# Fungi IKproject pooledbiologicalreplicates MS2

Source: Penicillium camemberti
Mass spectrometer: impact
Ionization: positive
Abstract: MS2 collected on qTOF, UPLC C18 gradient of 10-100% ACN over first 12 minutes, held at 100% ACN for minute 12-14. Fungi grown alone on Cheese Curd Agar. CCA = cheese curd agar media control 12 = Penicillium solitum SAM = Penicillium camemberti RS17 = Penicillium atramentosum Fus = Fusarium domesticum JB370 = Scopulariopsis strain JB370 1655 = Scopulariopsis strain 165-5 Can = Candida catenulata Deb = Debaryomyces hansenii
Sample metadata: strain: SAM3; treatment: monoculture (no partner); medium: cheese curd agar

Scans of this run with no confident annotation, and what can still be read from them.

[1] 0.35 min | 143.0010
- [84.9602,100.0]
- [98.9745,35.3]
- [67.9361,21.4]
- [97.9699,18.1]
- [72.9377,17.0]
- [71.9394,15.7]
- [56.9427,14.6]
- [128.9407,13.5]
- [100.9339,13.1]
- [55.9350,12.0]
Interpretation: No confident match or formula.

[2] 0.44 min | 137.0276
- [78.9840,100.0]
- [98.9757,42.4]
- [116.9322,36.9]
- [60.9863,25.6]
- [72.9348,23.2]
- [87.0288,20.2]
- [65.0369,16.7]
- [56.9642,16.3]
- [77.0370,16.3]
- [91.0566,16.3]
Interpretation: Unknown.

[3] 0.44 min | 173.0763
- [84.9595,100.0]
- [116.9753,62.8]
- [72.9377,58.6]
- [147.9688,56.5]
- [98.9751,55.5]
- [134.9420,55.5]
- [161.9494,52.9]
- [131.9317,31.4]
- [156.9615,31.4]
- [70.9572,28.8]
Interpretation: Unassigned.

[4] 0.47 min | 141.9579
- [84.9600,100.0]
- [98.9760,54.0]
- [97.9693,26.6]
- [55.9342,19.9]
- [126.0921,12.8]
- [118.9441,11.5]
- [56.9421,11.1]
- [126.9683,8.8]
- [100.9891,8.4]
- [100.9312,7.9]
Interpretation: Neutral losses: CO2 to 97.9693.

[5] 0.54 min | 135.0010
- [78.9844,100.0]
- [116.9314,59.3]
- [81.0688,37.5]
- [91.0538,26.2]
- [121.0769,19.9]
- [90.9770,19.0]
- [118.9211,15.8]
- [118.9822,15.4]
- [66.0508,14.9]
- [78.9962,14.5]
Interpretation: No confident match or formula.

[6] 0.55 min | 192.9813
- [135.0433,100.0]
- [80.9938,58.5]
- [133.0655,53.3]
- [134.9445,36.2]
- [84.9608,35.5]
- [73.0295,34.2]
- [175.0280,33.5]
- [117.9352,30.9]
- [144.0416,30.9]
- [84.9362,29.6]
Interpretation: Small ions: 73.0295 C3H5O2+.

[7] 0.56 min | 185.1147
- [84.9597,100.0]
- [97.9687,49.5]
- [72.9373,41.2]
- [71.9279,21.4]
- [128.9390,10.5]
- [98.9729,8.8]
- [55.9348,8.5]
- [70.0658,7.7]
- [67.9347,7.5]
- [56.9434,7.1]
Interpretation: Unassigned.

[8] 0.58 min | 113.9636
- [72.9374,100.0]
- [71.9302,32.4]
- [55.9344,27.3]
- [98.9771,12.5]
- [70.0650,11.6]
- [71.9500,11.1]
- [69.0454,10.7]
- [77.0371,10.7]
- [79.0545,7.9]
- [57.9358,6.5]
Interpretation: Likely inorganic or metal-containing ion. Estimated probability 0.80.

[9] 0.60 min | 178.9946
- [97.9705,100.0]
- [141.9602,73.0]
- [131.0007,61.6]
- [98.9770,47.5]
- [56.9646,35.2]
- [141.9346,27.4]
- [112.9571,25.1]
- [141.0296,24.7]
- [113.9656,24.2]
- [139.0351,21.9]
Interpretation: No annotation.

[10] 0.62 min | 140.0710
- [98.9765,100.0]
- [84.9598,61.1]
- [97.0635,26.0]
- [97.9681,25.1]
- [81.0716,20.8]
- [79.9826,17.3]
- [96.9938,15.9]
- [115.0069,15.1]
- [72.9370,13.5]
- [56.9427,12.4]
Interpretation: Tentative composition C7H10NO2+. Some main peaks are unassigned, so the spectrum may be mixed.

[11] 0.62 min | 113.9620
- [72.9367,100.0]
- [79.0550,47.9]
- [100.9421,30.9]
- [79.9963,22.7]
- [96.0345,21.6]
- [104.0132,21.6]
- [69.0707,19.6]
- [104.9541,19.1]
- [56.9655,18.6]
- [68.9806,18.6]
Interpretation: No annotation.

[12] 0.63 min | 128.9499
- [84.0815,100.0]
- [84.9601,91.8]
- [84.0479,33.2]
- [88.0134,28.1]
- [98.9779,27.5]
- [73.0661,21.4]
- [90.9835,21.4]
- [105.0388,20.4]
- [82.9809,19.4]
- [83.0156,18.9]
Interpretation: Neutral losses: CO2 to 84.9601.

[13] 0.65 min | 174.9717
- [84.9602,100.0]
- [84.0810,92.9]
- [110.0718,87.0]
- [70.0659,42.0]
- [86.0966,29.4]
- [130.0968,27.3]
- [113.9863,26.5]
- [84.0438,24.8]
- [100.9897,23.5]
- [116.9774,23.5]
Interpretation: Unknown.

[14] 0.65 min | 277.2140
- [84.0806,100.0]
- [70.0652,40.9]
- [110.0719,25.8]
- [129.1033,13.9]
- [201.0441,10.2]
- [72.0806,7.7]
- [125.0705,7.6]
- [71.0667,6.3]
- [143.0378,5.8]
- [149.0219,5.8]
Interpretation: Small ions: 129.1033 C6H13N2O+, 84.0806 C5H10N+, 72.0806 C4H10N+, 70.0652 C4H8N+.

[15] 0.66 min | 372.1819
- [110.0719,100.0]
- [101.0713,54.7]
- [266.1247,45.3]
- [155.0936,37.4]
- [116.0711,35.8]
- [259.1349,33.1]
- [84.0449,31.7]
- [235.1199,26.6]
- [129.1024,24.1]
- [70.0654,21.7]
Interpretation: Small ions: 116.0711 C5H10NO2+, 101.0713 C4H9N2O+, 84.0449 C4H6NO+, 70.0654 C4H8N+.

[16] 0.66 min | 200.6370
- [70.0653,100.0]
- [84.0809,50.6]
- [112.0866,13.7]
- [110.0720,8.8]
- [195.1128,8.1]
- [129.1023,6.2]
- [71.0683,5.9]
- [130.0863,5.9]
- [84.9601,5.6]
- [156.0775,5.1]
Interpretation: Unknown.

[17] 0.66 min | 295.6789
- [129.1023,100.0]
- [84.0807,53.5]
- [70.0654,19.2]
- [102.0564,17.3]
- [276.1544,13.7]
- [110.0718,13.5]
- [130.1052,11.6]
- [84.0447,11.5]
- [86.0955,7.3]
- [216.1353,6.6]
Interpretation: Small ions: 84.0807 C5H10N+, 84.0447 C4H6NO+, 70.0654 C4H8N+.

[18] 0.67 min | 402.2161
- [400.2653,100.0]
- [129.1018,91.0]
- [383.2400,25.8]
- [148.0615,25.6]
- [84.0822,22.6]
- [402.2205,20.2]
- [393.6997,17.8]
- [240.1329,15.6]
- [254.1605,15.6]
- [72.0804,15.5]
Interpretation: Small ions: 72.0804 C4H10N+.

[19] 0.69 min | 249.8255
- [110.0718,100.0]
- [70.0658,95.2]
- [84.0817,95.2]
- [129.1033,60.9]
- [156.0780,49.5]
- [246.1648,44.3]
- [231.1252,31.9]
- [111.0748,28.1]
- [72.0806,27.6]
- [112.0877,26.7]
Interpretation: Not annotated.

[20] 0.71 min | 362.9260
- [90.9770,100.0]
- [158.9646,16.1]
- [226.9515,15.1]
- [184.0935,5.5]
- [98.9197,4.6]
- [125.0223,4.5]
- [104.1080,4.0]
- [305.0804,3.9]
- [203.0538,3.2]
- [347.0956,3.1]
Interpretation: Likely inorganic or metal-containing ion. Estimated probability 0.80.

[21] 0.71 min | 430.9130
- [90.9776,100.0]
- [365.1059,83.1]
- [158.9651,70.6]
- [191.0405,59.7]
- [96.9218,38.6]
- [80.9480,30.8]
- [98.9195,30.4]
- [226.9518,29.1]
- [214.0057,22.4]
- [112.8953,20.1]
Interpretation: Unassigned.

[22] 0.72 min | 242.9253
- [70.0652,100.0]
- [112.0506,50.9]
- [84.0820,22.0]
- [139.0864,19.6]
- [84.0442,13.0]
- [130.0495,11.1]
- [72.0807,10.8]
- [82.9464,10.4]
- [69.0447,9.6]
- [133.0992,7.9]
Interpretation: Unknown.

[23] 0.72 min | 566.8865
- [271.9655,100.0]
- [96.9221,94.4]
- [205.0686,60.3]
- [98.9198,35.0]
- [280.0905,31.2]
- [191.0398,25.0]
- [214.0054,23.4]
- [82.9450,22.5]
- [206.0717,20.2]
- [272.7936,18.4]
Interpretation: Unknown.

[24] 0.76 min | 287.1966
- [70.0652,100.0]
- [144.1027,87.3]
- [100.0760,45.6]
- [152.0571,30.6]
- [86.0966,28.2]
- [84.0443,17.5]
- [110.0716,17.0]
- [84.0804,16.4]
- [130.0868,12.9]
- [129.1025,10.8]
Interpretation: Tentative composition C14H27N2O4+. Estimated probability 0.57.
Assigned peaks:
144.1027 = C7H14NO2+
130.0868 = C6H12NO2+
129.1025 = C6H13N2O+
100.0760 = C5H10NO+
86.0966 = C5H12N+
84.0804 = C5H10N+
84.0443 = C4H6NO+
70.0652 = C4H8N+

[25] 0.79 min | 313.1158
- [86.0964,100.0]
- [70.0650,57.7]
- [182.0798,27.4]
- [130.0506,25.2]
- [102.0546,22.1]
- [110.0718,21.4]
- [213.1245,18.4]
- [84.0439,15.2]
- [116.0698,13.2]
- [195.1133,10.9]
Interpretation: Small ions: 130.0506 C5H8NO3+, 102.0546 C4H8NO2+, 86.0964 C5H12N+, 70.0650 C4H8N+.

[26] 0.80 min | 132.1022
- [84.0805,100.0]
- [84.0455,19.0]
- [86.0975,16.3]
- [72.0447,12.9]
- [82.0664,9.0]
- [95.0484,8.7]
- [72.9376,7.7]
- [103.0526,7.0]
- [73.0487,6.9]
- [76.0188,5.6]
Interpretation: Ion C6H14NO2+, likely [M+H]+ of C6H13NO2; structure open. Estimated probability 0.81.
Assigned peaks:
86.0975 = C5H12N+ (CH2O2 lost)
84.0805 = C5H10N+ (CH4O2 lost)
84.0455 = C4H6NO+ (C2H8O lost)
82.0664 = C5H8N+ (CH6O2 lost)
72.0447 = C3H6NO+ (C3H8O lost)

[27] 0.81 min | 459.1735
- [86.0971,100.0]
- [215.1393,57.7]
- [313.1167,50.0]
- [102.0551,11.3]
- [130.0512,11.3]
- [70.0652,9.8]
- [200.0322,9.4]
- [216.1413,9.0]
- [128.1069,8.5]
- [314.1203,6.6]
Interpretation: Neutral losses: C6H10O4 to 313.1167. Small ions: 130.0512 C5H8NO3+, 102.0551 C4H8NO2+, 86.0971 C5H12N+, 70.0652 C4H8N+.

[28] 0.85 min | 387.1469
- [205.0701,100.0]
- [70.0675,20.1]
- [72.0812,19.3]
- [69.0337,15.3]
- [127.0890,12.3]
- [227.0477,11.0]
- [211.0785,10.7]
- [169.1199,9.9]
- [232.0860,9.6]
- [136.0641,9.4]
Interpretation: Small ions: 72.0812 C4H10N+.

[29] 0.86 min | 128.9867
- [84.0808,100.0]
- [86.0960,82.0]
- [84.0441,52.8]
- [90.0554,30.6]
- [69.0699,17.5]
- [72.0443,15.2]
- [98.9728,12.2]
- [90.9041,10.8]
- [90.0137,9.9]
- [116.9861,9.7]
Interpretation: No annotation.

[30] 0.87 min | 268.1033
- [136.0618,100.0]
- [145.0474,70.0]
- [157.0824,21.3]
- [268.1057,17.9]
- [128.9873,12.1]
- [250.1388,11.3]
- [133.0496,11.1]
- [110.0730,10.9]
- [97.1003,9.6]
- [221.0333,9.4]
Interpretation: Tentative composition C10H14N5O4+. Estimated probability 0.57.
Assigned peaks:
268.1057 = C10H14N5O4+ precursor
136.0618 = C5H6N5+
133.0496 = C5H9O4+
